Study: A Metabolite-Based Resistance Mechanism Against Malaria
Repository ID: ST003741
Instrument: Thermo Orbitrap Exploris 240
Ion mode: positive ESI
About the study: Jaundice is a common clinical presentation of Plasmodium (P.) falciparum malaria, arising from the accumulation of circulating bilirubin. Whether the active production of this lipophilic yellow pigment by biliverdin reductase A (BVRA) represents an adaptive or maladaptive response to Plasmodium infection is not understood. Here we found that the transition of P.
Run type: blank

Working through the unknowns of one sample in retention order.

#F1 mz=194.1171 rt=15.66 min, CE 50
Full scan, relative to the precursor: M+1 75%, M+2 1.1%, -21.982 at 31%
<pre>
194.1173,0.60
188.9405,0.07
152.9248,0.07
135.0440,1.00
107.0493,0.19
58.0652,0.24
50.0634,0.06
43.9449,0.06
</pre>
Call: Precursor loses C3H9N to 135.0440.

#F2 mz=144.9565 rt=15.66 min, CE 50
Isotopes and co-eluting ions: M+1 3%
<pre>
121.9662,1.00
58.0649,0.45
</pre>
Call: Likely inorganic or metal-containing ion. A better scan would help confirm this.

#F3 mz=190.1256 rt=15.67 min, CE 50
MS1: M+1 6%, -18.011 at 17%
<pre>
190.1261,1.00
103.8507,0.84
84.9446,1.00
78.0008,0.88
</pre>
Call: Ion formula C9H20NOS+; adduct and structure open. A better scan would help confirm this.
